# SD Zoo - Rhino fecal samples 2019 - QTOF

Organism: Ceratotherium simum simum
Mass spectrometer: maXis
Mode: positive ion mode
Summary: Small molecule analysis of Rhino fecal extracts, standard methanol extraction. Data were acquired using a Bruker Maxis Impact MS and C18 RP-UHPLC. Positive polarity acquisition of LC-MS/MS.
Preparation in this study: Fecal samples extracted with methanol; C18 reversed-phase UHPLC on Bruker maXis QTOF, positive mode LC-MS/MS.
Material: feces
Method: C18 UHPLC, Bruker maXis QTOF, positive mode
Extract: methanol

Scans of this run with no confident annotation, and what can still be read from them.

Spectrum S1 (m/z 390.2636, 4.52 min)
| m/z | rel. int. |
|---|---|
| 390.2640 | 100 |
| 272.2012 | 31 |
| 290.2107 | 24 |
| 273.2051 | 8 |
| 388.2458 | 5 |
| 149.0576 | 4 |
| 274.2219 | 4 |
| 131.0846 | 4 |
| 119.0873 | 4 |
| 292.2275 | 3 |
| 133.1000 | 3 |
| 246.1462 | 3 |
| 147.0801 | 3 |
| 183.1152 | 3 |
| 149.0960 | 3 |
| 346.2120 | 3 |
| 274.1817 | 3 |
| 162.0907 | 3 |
Likely formula C23H35NO4 ([M+H]+, ion C23H36NO4+). Estimated probability 0.70.
Fragment ions: 390.2640: C23H36NO4+ (precursor); 292.2275: C18H30NO2+; 290.2107: C18H28NO2+; 272.2012: C18H26NO+; 246.1462: C15H20NO2+; 183.1152: C14H15+; 162.0907: C10H12NO+; 149.0960: C10H13O+; 149.0576: C9H9O2+; 147.0801: C10H11O+; 133.1000: C10H13+; 131.0846: C10H11+

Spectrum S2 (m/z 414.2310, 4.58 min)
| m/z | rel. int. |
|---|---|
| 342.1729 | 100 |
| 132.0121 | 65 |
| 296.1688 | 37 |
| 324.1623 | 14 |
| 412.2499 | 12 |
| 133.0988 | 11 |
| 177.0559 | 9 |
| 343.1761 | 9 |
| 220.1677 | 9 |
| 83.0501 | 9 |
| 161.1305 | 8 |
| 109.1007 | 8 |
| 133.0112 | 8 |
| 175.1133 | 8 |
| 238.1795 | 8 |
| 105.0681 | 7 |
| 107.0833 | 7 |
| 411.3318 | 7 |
Likely formula C21H35NO5S ([M+H]+, ion C21H36NO5S+). Estimated probability 0.70.
Fragment ions: 342.1729: C17H28NO4S+; 324.1623: C17H26NO3S+; 296.1688: C16H26NO2S+; 238.1795: C14H24NO2+; 220.1677: C14H22NO+; 177.0559: C7H13O3S+; 175.1133: C9H19OS+; 161.1305: C12H17+; 133.0988: C10H13+; 132.0121: C4H6NO2S+; 109.1007: C8H13+; 107.0833: C8H11+; 105.0681: C8H9+; 83.0501: C5H7O+

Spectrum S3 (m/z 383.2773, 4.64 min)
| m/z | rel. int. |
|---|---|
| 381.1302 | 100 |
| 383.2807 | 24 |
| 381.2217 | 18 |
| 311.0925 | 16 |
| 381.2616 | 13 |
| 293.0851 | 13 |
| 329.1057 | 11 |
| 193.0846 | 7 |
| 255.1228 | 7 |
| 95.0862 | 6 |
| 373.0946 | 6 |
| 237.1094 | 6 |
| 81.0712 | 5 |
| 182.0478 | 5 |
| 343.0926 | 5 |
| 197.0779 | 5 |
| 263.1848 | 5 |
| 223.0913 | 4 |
Tentative composition C20H40NaO5+. A better scan would help confirm this. Much of the strong signal is not assigned to this ion.

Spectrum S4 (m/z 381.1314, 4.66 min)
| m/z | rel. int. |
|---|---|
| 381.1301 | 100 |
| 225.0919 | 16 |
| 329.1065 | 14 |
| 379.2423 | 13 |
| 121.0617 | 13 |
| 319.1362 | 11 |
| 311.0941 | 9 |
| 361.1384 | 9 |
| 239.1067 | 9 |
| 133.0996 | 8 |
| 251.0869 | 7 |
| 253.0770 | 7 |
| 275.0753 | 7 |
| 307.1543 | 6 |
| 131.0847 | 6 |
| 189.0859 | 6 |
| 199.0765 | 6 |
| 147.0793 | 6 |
Tentative composition C20H22NaO6+. A better scan would help confirm this.

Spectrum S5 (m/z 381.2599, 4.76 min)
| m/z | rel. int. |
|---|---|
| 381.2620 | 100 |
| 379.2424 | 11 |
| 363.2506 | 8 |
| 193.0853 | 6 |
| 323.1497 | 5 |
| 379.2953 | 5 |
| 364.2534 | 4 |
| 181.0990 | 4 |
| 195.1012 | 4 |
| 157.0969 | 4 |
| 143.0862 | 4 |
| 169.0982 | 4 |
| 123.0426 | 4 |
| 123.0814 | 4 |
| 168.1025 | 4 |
Tentative composition C20H38NaO5+. A better scan would help confirm this. Estimated probability 0.78.
Fragment ions: 381.2620: C20H38NaO5+ (precursor); 363.2506: C20H36NaO4+; 195.1012: C11H15O3+; 143.0862: C11H11+; 123.0814: C8H11O+

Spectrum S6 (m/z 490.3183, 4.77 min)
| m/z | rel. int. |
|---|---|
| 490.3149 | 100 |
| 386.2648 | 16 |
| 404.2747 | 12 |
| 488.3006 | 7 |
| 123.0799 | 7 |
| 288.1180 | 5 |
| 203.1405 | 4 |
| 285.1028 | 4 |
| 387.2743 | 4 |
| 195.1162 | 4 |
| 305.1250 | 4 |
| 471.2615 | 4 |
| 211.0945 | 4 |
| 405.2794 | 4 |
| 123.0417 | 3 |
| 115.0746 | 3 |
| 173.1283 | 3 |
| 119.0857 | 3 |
Tentative composition C28H44NO6+. A better scan would help confirm this. Estimated probability 0.69.
Fragment ions: 490.3149: C28H44NO6+ (precursor); 404.2747: C24H38NO4+; 386.2648: C24H36NO3+; 288.1180: C16H18NO4+; 211.0945: C11H15O4+; 203.1405: C14H19O+; 195.1162: C15H15+; 123.0799: C8H11O+; 123.0417: C7H7O2+; 119.0857: C9H11+; 115.0746: C6H11O2+

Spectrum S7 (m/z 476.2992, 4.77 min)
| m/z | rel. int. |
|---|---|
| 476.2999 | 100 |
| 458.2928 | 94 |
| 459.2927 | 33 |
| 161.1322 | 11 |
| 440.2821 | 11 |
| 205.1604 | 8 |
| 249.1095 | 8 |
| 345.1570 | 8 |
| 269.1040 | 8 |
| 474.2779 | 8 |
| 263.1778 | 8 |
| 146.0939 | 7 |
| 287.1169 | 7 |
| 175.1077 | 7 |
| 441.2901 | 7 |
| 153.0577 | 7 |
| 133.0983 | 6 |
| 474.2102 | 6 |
The ion is C27H42NO6+. A better scan would help confirm this.

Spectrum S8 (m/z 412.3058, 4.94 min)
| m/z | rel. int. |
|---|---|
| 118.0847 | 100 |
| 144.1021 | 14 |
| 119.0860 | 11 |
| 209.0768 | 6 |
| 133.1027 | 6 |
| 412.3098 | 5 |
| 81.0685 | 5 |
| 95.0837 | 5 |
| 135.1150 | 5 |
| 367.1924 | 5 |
Tentative composition C23H42NO5+. Estimated probability 0.82.
Fragment ions: 209.0768: C11H13O4+; 144.1021: C7H14NO2+; 135.1150: C10H15+; 118.0847: C5H12NO2+; 95.0837: C7H11+; 81.0685: C6H9+

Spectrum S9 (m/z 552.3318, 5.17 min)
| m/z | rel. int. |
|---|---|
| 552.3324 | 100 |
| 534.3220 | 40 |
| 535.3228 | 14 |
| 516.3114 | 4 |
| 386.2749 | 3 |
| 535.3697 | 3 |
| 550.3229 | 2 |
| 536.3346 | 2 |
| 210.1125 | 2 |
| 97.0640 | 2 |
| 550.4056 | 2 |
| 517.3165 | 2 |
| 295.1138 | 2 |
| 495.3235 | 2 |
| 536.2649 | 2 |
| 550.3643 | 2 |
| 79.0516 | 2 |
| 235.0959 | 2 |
Tentative composition C33H46NO6+. A better scan would help confirm this. Estimated probability 0.81.
Fragment ions: 552.3324: C33H46NO6+ (precursor); 534.3220: C33H44NO5+; 516.3114: C33H42NO4+; 295.1138: C15H19O6+; 235.0959: C13H15O4+; 210.1125: C11H16NO3+; 97.0640: C6H9O+

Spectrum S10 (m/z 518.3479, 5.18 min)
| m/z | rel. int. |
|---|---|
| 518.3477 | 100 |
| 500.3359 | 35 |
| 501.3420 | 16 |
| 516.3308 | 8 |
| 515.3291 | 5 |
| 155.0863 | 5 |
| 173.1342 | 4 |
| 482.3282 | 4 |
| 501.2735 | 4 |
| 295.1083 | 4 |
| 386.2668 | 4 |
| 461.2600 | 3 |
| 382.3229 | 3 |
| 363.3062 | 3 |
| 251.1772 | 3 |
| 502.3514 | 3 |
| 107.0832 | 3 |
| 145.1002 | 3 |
Tentative composition C30H48NO6+. A better scan would help confirm this. Estimated probability 0.78.
Fragment ions: 518.3477: C30H48NO6+ (precursor); 500.3359: C30H46NO5+; 482.3282: C30H44NO4+; 386.2668: C24H36NO3+; 251.1772: C19H23+; 145.1002: C11H13+; 107.0832: C8H11+

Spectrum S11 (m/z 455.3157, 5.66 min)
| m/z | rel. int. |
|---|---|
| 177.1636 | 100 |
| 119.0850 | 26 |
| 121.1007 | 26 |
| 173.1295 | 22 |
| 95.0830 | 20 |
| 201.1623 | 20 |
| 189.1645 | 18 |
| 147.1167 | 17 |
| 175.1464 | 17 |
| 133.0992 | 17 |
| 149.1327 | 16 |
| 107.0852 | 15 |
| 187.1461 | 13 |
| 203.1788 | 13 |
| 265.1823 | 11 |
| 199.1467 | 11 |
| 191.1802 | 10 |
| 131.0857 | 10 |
Tentative composition C29H43O4+. A better scan would help confirm this. Estimated probability 0.85.
Fragment ions: 203.1788: C15H23+; 201.1623: C15H21+; 199.1467: C15H19+; 191.1802: C14H23+; 189.1645: C14H21+; 187.1461: C14H19+; 177.1636: C13H21+; 175.1464: C13H19+; 173.1295: C13H17+; 149.1327: C11H17+; 147.1167: C11H15+; 133.0992: C10H13+; 131.0857: C10H11+; 121.1007: C9H13+; 119.0850: C9H11+; 107.0852: C8H11+; 95.0830: C7H11+

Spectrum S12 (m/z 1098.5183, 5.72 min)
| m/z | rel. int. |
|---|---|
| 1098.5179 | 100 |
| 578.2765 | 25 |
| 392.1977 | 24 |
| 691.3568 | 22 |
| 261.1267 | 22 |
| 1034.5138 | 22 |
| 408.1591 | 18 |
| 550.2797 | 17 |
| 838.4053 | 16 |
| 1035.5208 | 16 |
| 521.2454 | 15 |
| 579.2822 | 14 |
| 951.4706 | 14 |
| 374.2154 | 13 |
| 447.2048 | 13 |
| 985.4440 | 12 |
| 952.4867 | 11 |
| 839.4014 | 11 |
The ion is C56H76N9O10S2+. Estimated probability 0.92.

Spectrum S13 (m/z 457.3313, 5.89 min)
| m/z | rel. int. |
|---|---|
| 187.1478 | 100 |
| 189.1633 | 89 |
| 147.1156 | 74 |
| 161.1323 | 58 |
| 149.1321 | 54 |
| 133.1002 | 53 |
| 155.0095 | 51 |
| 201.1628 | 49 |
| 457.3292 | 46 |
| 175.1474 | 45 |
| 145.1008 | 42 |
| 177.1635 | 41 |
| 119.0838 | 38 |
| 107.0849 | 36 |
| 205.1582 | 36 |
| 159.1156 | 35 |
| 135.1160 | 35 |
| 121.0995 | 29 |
Likely formula C29H44O4 ([M+H]+, ion C29H45O4+). Estimated probability 0.80.
Fragment ions: 457.3292: C29H45O4+ (precursor); 205.1582: C14H21O+; 201.1628: C15H21+; 189.1633: C14H21+; 187.1478: C14H19+; 177.1635: C13H21+; 175.1474: C13H19+; 161.1323: C12H17+; 159.1156: C12H15+; 149.1321: C11H17+; 147.1156: C11H15+; 145.1008: C11H13+; 135.1160: C10H15+; 133.1002: C10H13+; 121.0995: C9H13+; 119.0838: C9H11+; 107.0849: C8H11+
Chance of each structure for C29H44O4 [M+H]+: 0.09 30-Norhederagenin, C=C1CCC2(C(=O)O)CCC3(C)C(=CCC4C5(C)CCC(O)C(C)(CO)C5CCC43C)C2C1; 0.04 CC1CCCC2(C(=O)O)CCC3(C)C(=CCC4C5(C)CC(O)C(=O)C(C)(C)C5CCC43C)C12; 0.87 something else

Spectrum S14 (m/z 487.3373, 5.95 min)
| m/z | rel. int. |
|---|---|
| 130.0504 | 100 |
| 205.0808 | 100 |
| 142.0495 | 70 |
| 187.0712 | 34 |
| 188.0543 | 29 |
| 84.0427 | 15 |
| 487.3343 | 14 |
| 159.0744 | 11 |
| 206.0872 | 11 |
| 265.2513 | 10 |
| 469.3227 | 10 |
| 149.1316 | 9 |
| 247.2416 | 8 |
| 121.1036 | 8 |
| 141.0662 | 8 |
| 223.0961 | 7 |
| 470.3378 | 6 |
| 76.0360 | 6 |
Likely formula C25H46N2O7 ([M+H]+, ion C25H47N2O7+). Estimated probability 0.81.
Fragment ions: 487.3343: C25H47N2O7+ (precursor); 469.3227: C25H45N2O6+; 265.2513: C18H33O+; 247.2416: C18H31+; 223.0961: C12H15O4+; 205.0808: C7H13N2O5+; 188.0543: C7H10NO5+; 187.0712: C7H11N2O4+; 159.0744: C6H11N2O3+; 149.1316: C11H17+; 142.0495: C6H8NO3+; 141.0662: C6H9N2O2+; 130.0504: C5H8NO3+; 84.0427: C4H6NO+
Chance of each structure for C25H46N2O7 [M+H]+: 0.17 CCCCCCC(O)CCCCCCCCCCC(=O)NC(CCC(=O)NCC(=O)O)C(=O)O (in silico); 0.83 something else

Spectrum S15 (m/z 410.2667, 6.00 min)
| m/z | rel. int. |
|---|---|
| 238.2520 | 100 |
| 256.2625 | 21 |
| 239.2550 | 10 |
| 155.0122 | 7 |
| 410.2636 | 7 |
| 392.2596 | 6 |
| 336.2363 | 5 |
Likely formula C19H40NO6P ([M+H]+, ion C19H41NO6P+). Estimated probability 0.79.
Fragment ions: 410.2636: C19H41NO6P+ (precursor); 256.2625: C16H34NO+; 238.2520: C16H32N+
